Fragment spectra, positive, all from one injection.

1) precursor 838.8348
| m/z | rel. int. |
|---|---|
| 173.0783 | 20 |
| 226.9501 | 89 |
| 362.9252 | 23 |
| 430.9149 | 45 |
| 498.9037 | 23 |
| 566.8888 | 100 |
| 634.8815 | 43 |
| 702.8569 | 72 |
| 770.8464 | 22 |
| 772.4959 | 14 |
Probably not a sample metabolite as such: salt cluster ion, C12H8O20F6Na11+. Confidence 0.92. Retention 12.1 min.

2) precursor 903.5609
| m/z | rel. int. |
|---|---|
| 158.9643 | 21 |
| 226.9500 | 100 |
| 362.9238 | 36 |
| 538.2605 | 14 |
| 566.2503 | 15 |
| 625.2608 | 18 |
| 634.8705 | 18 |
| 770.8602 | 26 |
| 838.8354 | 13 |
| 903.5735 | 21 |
Tentative composition C55H75N4O7+. This scan alone may not settle the call. Much of the strong signal is not assigned to this ion. Retention 10.9 min.

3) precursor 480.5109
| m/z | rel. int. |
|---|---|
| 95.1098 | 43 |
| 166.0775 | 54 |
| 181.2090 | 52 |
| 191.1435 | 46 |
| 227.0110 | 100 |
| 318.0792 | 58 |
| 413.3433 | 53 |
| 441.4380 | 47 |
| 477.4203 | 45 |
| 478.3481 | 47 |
Tentative composition C32H66NO+. This scan alone may not settle the call. Much of the strong signal is not assigned to this ion. Retention 11.9 min.

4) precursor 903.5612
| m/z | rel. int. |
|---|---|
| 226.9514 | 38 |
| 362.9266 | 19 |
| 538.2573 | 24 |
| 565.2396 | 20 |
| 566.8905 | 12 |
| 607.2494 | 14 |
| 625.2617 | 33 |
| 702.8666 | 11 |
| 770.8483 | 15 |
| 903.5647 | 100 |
Ion C55H75N4O7+, likely [M+H]+ of C55H74N4O7; structure open. Retention 11.1 min.

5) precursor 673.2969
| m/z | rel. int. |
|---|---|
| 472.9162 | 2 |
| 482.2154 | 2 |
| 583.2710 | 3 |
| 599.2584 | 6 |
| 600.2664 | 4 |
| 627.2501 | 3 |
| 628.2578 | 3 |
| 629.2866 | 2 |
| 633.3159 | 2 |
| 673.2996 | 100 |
Ion C38H42N4NaO6+, likely [M+Na]+ of C38H42N4O6; structure open. This scan alone may not settle the call. Confidence 0.76. Retention 10.0 min.
Assigned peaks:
  673.2996: C38H42N4NaO6+ (precursor)
  600.2664: C37H39NNaO5+ (loss of CH3N3O)

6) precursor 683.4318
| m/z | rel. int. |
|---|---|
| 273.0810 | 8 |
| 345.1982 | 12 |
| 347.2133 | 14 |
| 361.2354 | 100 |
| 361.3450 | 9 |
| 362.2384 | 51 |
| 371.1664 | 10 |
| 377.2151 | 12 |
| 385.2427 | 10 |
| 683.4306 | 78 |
Tentative composition C35H64NaO11+. This ion alone may not settle the call. Confidence 0.66. Retention 6.1 min.
Assigned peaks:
  683.4306: C35H64NaO11+ (precursor)
  385.2427: C17H37O9+
  273.0810: C8H17O10+

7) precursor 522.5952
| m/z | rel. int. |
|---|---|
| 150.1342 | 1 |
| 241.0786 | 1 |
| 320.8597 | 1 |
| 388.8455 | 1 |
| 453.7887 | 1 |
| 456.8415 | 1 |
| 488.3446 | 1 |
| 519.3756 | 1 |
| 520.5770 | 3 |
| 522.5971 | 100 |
Tentative composition C36H76N+. Retention 9.8 min.

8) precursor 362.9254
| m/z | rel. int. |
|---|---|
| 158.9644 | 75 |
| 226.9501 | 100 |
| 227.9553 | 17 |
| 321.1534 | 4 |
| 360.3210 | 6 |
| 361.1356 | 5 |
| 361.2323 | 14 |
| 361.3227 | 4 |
Reads as inorganic or metal-containing ion. Confidence 0.80. Retention 10.9 min.

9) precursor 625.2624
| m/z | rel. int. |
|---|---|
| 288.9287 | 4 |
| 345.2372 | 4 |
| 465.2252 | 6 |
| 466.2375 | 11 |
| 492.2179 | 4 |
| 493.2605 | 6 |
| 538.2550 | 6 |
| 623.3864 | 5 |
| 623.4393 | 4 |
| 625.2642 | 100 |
Tentative composition C32H42NaO11+. Retention 8.1 min.

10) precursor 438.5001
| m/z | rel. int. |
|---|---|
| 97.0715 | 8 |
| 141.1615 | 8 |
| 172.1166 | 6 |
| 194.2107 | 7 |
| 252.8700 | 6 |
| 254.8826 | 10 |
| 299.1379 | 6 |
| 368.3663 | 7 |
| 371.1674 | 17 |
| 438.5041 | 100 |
Tentative composition C30H64N+. This scan alone may not settle the call. Retention 10.6 min.

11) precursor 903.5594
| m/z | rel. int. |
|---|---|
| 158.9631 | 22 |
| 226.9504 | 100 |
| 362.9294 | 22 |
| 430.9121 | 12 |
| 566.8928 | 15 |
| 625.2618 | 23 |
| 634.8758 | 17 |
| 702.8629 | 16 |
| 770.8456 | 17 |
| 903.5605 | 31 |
Tentative composition C55H75N4O7+. This scan alone may not settle the call. Much of the strong signal is not assigned to this ion. Retention 12.4 min.

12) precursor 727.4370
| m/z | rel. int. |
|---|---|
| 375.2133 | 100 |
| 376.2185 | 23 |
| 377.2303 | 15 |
Tentative composition C40H64NaO10+. Confidence 0.77. Retention 4.9 min.

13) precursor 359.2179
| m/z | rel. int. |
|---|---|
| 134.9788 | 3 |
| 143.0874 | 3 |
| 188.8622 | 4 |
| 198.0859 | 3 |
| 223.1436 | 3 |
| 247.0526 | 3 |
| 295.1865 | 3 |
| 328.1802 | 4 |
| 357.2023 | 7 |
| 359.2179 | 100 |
Tentative composition C20H32NaO4+. This ion alone may not settle the call. Retention 5.2 min.

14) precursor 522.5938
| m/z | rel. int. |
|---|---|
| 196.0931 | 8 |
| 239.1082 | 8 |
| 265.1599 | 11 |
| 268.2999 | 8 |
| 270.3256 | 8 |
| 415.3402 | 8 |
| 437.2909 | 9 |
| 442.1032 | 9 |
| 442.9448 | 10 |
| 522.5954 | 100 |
Tentative composition C36H76N+. This scan alone may not settle the call. Retention 8.8 min.

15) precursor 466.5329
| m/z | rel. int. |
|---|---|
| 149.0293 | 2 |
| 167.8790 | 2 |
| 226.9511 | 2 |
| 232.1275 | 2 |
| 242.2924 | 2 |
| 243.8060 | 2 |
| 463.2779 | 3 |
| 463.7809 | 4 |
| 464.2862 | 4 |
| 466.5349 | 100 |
Tentative composition C32H68N+. This scan alone may not settle the call. Retention 9.9 min.

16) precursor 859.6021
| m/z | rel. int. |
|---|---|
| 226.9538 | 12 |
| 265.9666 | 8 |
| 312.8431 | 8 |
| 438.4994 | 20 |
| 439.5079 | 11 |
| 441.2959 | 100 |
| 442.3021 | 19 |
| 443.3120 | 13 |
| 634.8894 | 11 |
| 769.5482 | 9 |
Ion formula C52H84NaO8+; adduct and structure open. This scan alone may not settle the call. Confidence 0.96. Retention 10.6 min.

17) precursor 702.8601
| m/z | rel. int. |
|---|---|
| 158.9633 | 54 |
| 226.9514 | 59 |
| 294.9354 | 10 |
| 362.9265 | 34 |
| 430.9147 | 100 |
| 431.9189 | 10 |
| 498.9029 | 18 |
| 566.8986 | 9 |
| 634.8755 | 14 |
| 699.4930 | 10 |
Probably not a sample metabolite as such: salt cluster ion, C10H6O16F6Na9+. Confidence 0.91. Retention 12.5 min.

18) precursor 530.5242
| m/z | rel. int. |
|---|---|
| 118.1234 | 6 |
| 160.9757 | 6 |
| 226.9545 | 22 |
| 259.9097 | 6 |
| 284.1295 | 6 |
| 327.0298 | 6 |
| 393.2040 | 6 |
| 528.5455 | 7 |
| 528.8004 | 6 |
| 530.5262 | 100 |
Tentative composition C34H69NNaO+. This ion alone may not settle the call. Retention 12.0 min.

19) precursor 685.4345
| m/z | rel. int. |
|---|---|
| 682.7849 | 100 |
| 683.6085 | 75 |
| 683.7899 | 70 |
Ion formula C42H63NaO4P+; adduct and structure open. This ion alone may not settle the call. Retention 12.0 min.

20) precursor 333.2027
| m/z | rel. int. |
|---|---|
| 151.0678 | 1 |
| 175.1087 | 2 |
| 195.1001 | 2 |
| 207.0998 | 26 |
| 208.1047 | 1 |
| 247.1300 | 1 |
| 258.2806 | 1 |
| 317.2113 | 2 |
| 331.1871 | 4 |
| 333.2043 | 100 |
Ion C18H30NaO4+, likely [M+Na]+ of C18H30O4; structure open. This scan alone may not settle the call. Confidence 0.73. Retention 5.8 min.
Assigned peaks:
  333.2043: C18H30NaO4+ (precursor)
  175.1087: C10H16NaO+ (loss of C8H14O3)

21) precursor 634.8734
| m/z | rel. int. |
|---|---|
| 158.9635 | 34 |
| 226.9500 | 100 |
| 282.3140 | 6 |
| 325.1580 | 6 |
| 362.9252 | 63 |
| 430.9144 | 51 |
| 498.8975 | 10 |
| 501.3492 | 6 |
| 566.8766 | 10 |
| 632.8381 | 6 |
Reads as inorganic or metal-containing ion. Confidence 0.80. Retention 12.3 min.

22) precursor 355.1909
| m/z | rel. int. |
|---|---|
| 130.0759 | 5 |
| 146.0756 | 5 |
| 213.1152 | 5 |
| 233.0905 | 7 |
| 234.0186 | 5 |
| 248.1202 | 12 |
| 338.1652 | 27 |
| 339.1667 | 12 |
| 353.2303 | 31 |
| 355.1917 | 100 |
Tentative composition C20H28NaO4+. This scan alone may not settle the call. Retention 3.2 min.

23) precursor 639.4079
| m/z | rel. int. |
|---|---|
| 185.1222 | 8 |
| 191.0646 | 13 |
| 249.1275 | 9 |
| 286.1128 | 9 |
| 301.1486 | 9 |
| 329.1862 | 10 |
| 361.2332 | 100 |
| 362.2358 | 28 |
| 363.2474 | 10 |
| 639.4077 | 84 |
[M+Na]+ of C33H60O10; a weak lead is Nonoxynol-9, CCCCCCCCCc1ccc(OCCOCCOCCOCCOCCOCCOCCOCCOCCO)cc1 or something close to it. This ion alone may not settle the call. Confidence 0.63. Retention 6.2 min.
Assigned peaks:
  639.4077: C33H60NaO10+ (precursor)
  363.2474: C20H36NaO4+
  361.2332: C20H34NaO4+
  301.1486: C11H25O9+

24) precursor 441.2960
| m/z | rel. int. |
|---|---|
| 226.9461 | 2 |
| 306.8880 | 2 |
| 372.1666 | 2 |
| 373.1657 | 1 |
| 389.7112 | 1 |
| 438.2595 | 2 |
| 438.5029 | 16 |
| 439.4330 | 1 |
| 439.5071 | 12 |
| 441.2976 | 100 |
Tentative composition C26H42NaO4+. This scan alone may not settle the call. Retention 10.6 min.

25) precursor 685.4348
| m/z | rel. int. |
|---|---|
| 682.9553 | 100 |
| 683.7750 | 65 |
Tentative composition C42H63NaO4P+. This ion alone may not settle the call. Retention 11.9 min.

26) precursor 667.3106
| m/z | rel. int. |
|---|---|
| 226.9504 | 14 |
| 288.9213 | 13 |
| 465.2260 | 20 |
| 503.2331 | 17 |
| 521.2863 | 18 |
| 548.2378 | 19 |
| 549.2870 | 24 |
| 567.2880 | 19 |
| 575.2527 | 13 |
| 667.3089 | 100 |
Ion C38H43N4O7+, likely [M+H]+ of C38H42N4O7; structure open. This scan alone may not settle the call. Confidence 0.80. Retention 9.9 min.
Possible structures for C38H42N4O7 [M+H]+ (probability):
  C=Cc1c(C)c2cc3nc(c4c5nc(cc6[nH]c(cc1[nH]2)c(C)c6CC)C(C)=C5C(=O)OC4(O)C(=O)OCC)C(CCC(=O)OCC)C3C 0.32
  COC(=O)CCC1=C(C)C2=NC1=CC1=NC(=Cc3[nH]c(c(=C(C)O)c3C)=CC3=NC(=C2)C(CCC(=O)OC)=C3C)C(C)=C1CCC(=O)OC 0.04
  CCOC(=O)CC(O)=c1c(C)c2[nH]c1=CC1=NC(=CC3=NC(=CC4=NC(=C2)C(C)=C4CCC(=O)OC)C(CCC(=O)OC)=C3C)C(C)=C1C 0.03
  none of these 0.61
Assigned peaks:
  667.3089: C38H43N4O7+ (precursor)
  567.2880: C35H39N2O5+ (loss of C3H4N2O2)

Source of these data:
Organism or sample type: Cyanobacteria
Instrument: maXis
Study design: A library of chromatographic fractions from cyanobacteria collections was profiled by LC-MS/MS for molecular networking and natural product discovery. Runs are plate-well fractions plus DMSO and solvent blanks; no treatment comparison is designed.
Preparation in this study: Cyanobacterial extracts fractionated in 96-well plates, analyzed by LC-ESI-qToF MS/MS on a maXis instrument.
Sample metadata: method: LC-ESI-qToF MS/MS, maXis
Dataset: Cyanobacteria
